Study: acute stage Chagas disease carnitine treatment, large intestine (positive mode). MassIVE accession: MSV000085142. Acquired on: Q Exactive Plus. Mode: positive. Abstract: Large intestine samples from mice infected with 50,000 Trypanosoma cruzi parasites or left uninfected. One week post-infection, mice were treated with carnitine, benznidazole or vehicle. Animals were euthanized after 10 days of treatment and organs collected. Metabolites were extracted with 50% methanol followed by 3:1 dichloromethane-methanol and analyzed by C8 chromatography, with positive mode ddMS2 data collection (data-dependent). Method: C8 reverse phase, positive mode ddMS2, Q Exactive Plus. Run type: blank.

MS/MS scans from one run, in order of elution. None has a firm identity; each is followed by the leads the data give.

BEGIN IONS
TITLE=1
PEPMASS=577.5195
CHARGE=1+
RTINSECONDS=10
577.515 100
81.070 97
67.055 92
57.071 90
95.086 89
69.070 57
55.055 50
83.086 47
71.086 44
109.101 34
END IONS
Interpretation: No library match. No confident formula. Low-mass fragments fit 109.101 C8H13+, 95.086 C7H11+, 83.086 C6H11+, 81.070 C6H9+, 71.086 C5H11+, 69.070 C5H9+, 67.055 C5H7+.

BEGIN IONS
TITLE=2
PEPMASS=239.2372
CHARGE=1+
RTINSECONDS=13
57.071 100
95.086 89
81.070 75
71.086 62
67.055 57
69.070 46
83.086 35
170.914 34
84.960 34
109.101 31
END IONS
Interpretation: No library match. No confident formula. Low-mass fragments fit 109.101 C8H13+, 95.086 C7H11+, 83.086 C6H11+, 81.070 C6H9+, 71.086 C5H11+, 69.070 C5H9+, 67.055 C5H7+.

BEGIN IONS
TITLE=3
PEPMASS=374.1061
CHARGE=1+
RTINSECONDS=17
374.105 100 C13H21NNaO10+ precursor
356.094 85
84.081 34 C5H10N+
70.066 27 C4H8N+
296.073 26
314.085 23 C11H17NNaO8+ (loss of C2H4O2)
72.081 22 C4H10N+
81.070 22 C6H9+
372.361 19
95.086 18 C7H11+
END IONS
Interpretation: Likely formula C13H21NO10 ([M+Na]+, ion C13H21NNaO10+). This scan alone may not settle the call.
Chance of each structure for C13H21NO10 [M+Na]+: N-Acetyl-9-O-acetylneuraminic acid, CC(=O)NC1C(O)CC(O)(C(=O)O)OC1C(O)C(O)COC(C)=O 0.17 | CC(=O)NC1C(OC(C)=O)CC(O)(C(=O)O)OC1C(O)C(O)CO 0.08 | CC(=O)N(C(C)=O)C1C(O)CC(O)(C(=O)O)OC1C(O)C(O)CO 0.05 | 7-O-Acetyl-N-acetylneuraminic acid, CC(=O)NC1C(O)CC(O)(C(=O)O)OC1C(OC(C)=O)C(O)CO 0.03 | CC(=O)NC1C(O)CC(O)(C(=O)O)OC1C(O)C(CO)OC(C)=O 0.03 | something else 0.64

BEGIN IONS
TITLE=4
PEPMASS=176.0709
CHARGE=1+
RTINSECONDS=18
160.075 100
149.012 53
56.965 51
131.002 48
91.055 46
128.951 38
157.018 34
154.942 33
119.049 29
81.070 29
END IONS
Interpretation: Best ion formula, uncertain: C10H10NO2+. This ion alone may not settle the call.

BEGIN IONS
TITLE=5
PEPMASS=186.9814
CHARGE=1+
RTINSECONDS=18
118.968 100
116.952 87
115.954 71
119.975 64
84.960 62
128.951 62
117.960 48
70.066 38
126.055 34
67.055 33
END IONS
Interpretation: Likely inorganic or metal-containing ion.

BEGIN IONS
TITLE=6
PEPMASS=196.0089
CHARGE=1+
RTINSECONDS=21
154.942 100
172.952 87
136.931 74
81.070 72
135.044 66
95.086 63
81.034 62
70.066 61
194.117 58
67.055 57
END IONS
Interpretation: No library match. No confident formula.

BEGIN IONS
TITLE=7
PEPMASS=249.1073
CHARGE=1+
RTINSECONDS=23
136.048 100 C4H7N3NaO+ (loss of C4H7N3O)
95.086 63
81.070 60
67.055 57
93.070 41
79.055 37
247.242 37
121.101 36
109.102 31
135.117 30
END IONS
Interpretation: [2M+Na]+ of C4H7N3O; best candidate, uncertain: Creatinine, CN1CC(=O)NC1=N. This ion alone may not settle the call.

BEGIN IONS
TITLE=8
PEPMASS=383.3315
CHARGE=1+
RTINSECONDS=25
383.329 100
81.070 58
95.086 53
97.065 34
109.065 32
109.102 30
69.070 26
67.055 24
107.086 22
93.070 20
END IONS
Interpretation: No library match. Ranked ion formulas (unconfirmed): C27H43O+ (91% of fragment height). If C27H43O+: fragment formulas: 109.102 C8H13+, 109.065 C7H9O+, 107.086 C8H11+, 97.065 C6H9O+, 95.086 C7H11+, 93.070 C7H9+, 81.070 C6H9+, 69.070 C5H9+, 67.055 C5H7+.

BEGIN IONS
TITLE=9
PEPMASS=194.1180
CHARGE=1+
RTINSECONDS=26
194.117 100 C11H16NO2+ precursor
135.044 93 C8H7O2+ (loss of C3H9N)
81.070 31 C6H9+ (loss of C5H7NO2)
58.066 26 C3H8N+ (loss of C8H8O2)
154.942 26
67.055 23 C5H7+ (loss of C6H9NO2)
79.055 21 C6H7+ (loss of C5H9NO2)
107.049 21 C7H7O+ (loss of C4H9NO)
172.953 20
136.931 20
END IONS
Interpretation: Best ion formula, uncertain: C11H16NO2+.

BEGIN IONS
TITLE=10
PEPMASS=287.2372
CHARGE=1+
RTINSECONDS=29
287.237 100 C20H31O+ precursor
105.070 70 C8H9+ (loss of C12H22O)
113.060 43
131.086 35 C10H11+ (loss of C10H20O)
269.226 35
57.071 31 C4H9+
91.055 29 C7H7+ (loss of C13H24O)
95.086 27 C7H11+ (loss of C13H20O)
81.070 25 C6H9+
117.070 22 C9H9+ (loss of C11H22O)
END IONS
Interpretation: Likely formula C20H32O2 ([M+H-H2O]+, ion C20H31O+).

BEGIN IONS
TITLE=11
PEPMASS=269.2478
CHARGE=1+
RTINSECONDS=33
136.062 100
81.070 43 C6H9+ (loss of C11H24O2)
57.071 42 C4H9+
69.070 38 C5H9+
95.086 35 C7H11+ (loss of C10H22O2)
67.055 27 C5H7+
55.055 26 C4H7+
71.086 23 C5H11+ (loss of C12H22O2)
83.086 23 C6H11+ (loss of C11H22O2)
93.070 21 C7H9+ (loss of C10H24O2)
END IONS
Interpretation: Composition C17H33O2+; not identified further.

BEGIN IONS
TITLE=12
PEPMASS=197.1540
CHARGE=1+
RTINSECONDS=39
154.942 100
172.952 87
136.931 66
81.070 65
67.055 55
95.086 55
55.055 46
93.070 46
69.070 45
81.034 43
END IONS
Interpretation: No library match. No confident formula. Low-mass fragments fit 95.086 C7H11+, 93.070 C7H9+, 81.070 C6H9+, 81.034 C5H5O+, 69.070 C5H9+, 67.055 C5H7+.

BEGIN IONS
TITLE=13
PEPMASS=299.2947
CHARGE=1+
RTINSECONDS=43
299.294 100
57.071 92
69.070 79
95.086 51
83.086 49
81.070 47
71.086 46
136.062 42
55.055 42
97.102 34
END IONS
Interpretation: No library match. No confident formula. Low-mass fragments fit 97.102 C7H13+, 95.086 C7H11+, 83.086 C6H11+, 81.070 C6H9+, 71.086 C5H11+, 69.070 C5H9+.

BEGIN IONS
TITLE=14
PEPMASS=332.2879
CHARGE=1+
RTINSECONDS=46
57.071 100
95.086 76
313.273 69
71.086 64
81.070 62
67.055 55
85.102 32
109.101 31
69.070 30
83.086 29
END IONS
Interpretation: A weak lead: MG 16:0, C19H38O4, [M+H]+. The selected precursor is its M+1 isotope peak.

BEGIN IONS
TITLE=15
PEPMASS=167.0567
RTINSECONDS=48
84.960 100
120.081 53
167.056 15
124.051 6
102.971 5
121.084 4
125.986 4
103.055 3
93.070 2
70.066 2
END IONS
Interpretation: Best ion formula, uncertain: C6H7N4O2+. The call may need more than this one scan. Some main peaks are unassigned, so the spectrum may be mixed.
